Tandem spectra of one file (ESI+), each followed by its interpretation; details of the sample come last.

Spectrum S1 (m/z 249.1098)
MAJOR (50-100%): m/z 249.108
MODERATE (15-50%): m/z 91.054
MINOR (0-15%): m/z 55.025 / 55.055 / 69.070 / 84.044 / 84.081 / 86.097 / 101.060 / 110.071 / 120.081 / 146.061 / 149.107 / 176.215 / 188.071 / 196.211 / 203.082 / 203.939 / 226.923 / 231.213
Low-mass fragments fit 120.081 C8H10N+, 110.071 C5H8N3+, 91.054 C7H7+, 86.097 C5H12N+, 84.081 C5H10N+, 84.044 C4H6NO+, 69.070 C5H9+, 55.055 C4H7+. Commonly read as 120.081 (phenylalanine immonium), 110.071 (histidine immonium), 91.054 (benzyl or tropylium), though other structures fit. Formula: undetermined. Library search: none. tR 1.8 min.

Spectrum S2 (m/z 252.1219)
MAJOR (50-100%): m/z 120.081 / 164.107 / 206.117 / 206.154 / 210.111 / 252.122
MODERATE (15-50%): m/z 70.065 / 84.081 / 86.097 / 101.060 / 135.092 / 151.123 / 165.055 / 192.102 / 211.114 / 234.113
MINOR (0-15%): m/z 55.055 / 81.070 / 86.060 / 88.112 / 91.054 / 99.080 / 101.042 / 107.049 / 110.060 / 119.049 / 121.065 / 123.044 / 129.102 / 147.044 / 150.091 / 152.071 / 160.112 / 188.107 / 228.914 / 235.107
Precursor loses C2H2O to 210.111, CH2O2 to 206.117, C2H4O2 to 192.102, C5H8O4 to 120.081. C13H18NO4+; most likely C13H17NO4 as [M+H]+. No structure assigned. A better scan would help confirm this. Confidence 0.77. tR 2.1 min.
Candidates for C13H17NO4 [M+H]+, with the chance of each: O=C(O)CCCNC(=O)CCc1ccc(O)cc1 (in silico) (0.15) | none of these (0.85)

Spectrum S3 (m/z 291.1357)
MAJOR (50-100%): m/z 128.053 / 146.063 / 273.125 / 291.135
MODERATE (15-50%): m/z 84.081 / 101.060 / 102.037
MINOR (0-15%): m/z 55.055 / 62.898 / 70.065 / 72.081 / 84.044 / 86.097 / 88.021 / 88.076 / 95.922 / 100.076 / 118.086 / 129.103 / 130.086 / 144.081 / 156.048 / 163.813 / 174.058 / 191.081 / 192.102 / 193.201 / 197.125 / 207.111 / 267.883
Precursor loses H2O to 273.125. Low-mass fragments fit 144.081 C10H10N+, 101.060 C5H9O2+, 100.076 C5H10NO+, 88.076 C4H10NO+, 86.097 C5H12N+, 84.081 C5H10N+, 72.081 C4H10N+, 70.065 C4H8N+. Commonly read as 86.097 (leucine or isoleucine immonium), 84.081 (lysine or pipecolate immonium), 70.065 (proline immonium), though other structures fit. Formula: undetermined. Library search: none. tR 1.9 min.

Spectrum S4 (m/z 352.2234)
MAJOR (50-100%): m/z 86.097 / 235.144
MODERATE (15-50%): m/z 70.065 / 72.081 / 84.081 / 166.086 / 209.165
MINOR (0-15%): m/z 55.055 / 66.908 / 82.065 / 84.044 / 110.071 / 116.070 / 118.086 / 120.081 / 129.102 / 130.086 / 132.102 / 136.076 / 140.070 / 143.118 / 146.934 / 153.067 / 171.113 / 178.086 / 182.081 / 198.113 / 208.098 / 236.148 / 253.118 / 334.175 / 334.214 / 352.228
Fragment formulas: 235.144 C13H19N2O2+, 86.097 C5H12N+. Tentative composition C18H30N3O4+. Confidence 0.57. tR 2.1 min.

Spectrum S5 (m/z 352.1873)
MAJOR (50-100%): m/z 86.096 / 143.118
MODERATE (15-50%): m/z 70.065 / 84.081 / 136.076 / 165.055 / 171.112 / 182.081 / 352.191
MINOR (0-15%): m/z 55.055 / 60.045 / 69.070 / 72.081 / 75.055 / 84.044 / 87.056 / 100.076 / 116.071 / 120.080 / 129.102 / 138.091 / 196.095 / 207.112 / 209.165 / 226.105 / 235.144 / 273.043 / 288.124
Peaks explained: 143.118 C7H15N2O+, 86.096 C5H12N+. [M+H]+ of C17H25N3O5; a weak lead is Gly-Ile-Tyr, CCC(C)C(NC(=O)CN)C(=O)NC(Cc1ccc(O)cc1)C(=O)O or something close to it. Confidence 0.52. tR 2.0 min.
Candidates for C17H25N3O5 [M+H]+, with the chance of each: Gly-Leu-Tyr, CC(C)CC(NC(=O)CN)C(=O)NC(Cc1ccc(O)cc1)C(=O)O (0.20) | Gly-Ile-Tyr, CCC(C)C(NC(=O)CN)C(=O)NC(Cc1ccc(O)cc1)C(=O)O (0.12) | none of these (0.68)

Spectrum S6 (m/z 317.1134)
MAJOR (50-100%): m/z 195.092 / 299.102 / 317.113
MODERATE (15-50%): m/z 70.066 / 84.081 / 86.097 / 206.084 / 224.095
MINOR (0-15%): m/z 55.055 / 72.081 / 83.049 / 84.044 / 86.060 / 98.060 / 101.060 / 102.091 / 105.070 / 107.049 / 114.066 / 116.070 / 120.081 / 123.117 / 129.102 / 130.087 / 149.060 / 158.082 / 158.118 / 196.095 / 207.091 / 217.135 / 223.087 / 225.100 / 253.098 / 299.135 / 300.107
Precursor loses H2O to 299.102. Assigned ions: 299.102 C16H15N2O4+, 195.092 C13H11N2+, 84.081 C5H10N+. C16H17N2O5+; most likely C16H16N2O5 as [M+H]+. No structure assigned. Confidence 0.75. tR 2.1 min.
Candidates for C16H16N2O5 [M+H]+, with the chance of each: O=C(O)C(O)C(O)CC(O)c1nccc2c1[nH]c1ccccc12 (in silico) (0.15) | none of these (0.85)

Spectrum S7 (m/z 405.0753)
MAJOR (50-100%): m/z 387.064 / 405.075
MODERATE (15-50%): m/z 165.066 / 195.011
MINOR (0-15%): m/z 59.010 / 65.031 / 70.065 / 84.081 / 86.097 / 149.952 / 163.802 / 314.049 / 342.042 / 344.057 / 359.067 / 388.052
Precursor loses H2O to 387.064. Low-mass fragments fit 86.097 C5H12N+, 84.081 C5H10N+, 70.065 C4H8N+. Formula candidates: C10H21N4O9S2+ (78% of fragment height). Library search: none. tR 1.8 min.

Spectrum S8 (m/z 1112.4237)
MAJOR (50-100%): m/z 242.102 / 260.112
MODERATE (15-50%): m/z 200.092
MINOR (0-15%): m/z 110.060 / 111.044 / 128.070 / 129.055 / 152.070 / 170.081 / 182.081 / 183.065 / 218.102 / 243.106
Low-mass fragments fit 170.081 C8H12NO3+, 111.044 C6H7O2+, 110.060 C6H8NO+. Formula: undetermined. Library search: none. tR 2.1 min.

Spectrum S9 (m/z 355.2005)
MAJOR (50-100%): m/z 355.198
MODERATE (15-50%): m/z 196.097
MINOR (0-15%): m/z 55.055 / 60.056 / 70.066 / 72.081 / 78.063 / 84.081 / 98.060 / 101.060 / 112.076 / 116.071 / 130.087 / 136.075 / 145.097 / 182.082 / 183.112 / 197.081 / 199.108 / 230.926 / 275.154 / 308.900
Low-mass fragments fit 145.097 C6H13N2O2+, 130.087 C6H12NO2+, 116.071 C5H10NO2+, 112.076 C6H10NO+, 101.060 C5H9O2+, 98.060 C5H8NO+, 84.081 C5H10N+, 70.066 C4H8N+. Commonly read as 70.066 (proline immonium), though other structures fit. Formula candidates: C21H27N2O3+ (76% of fragment height). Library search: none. tR 1.7 min.

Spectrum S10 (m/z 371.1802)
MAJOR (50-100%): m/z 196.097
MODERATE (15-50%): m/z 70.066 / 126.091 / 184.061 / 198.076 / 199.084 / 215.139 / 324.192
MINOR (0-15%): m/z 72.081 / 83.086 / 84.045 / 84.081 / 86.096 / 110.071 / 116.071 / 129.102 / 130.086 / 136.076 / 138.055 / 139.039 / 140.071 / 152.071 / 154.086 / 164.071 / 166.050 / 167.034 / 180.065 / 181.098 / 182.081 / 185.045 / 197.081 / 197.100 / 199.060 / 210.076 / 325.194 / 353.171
Low-mass fragments fit 139.039 C7H7O3+, 129.102 C6H13N2O+, 126.091 C7H12NO+, 116.071 C5H10NO2+, 86.096 C5H12N+, 84.081 C5H10N+, 83.086 C6H11+, 70.066 C4H8N+. Commonly read as 70.066 (proline immonium), though other structures fit. Formula candidates: C17H27N2O7+ (84% of fragment height). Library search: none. tR 2.1 min.

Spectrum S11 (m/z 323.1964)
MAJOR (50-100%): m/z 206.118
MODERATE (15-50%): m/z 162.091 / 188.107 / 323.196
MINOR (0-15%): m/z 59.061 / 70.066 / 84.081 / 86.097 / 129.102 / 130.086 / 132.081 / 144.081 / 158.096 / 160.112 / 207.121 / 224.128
Fragment formulas: 206.118 C12H16NO2+, 162.091 C10H12NO+. C17H27N2O4+; most likely C17H26N2O4 as [M+H]+. No structure assigned. Confidence 0.86. tR 2.0 min.

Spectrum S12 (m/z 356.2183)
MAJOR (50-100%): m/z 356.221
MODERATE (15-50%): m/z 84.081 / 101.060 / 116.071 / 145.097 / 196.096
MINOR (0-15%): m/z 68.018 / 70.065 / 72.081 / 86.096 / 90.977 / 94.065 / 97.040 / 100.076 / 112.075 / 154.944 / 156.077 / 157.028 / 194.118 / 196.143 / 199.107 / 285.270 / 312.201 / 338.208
Precursor loses H2O to 338.208. Formula candidates: C17H30N3O5+ (85% of fragment height). The first would be C17H29N3O5 as [M+H]+. If C17H30N3O5+: main product ions: 145.097 C6H13N2O2+, 116.071 C5H10NO2+. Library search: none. tR 1.7 min.

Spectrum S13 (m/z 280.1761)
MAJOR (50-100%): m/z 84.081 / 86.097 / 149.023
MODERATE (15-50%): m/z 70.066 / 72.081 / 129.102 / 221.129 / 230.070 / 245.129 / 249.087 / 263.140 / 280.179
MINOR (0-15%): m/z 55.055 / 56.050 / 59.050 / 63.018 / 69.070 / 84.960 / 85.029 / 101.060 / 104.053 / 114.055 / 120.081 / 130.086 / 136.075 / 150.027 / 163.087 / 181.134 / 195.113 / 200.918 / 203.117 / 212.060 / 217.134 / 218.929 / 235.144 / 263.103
Low-mass fragments fit 129.102 C6H13N2O+, 101.060 C5H9O2+, 86.097 C5H12N+, 84.081 C5H10N+, 72.081 C4H10N+, 70.066 C4H8N+, 69.070 C5H9+, 55.055 C4H7+. Commonly read as 86.097 (leucine or isoleucine immonium), 84.081 (lysine or pipecolate immonium), 70.066 (proline immonium), though other structures fit. Formula: undetermined. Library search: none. tR 2.1 min.

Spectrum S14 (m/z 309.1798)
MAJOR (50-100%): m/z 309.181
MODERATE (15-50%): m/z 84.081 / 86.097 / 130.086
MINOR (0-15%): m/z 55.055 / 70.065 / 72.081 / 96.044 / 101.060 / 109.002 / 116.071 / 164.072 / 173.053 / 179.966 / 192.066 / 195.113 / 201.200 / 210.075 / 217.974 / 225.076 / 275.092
Low-mass fragments fit 116.071 C5H10NO2+, 86.097 C5H12N+, 84.081 C5H10N+, 72.081 C4H10N+, 70.065 C4H8N+, 55.055 C4H7+. Commonly read as 86.097 (leucine or isoleucine immonium), 84.081 (lysine or pipecolate immonium), 70.065 (proline immonium), though other structures fit. Formula candidates: C16H25N2O4+ (61% of fragment height). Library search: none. tR 1.7 min.

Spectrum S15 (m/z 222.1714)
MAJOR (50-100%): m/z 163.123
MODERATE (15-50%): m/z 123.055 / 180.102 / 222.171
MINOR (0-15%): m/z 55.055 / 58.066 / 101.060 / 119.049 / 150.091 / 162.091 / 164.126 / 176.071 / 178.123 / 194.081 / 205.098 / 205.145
Main product ions: 205.145 C11H17N4+, 163.123 C10H15N2+, 58.066 C3H8N+, 55.055 C4H7+. C11H20N5+; most likely C11H19N5 as [M+H]+. No structure assigned. Confidence 0.72. tR 1.8 min.

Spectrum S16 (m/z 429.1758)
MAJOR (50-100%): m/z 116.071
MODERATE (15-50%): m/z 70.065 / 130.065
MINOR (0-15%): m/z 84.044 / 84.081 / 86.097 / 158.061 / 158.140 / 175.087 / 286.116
Fragments: 175.087 C10H11N2O+, 130.065 C9H8N+, 116.071 C5H10NO2+, 86.097 C5H12N+, 84.081 C5H10N+, 70.065 C4H8N+. Tentative composition C21H25N4O6+. Likely class: Carboxylic acids and derivatives. Confidence 0.69. tR 1.7 min.

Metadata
Species: Homo sapiens
Acquired on: Q Exactive
Material: stool
Treatment: stored dry (no buffer)
Method: C18 RP UHPLC positive, Q Exactive
Title: Neurogerm Core buffer-stored samples.
MassIVE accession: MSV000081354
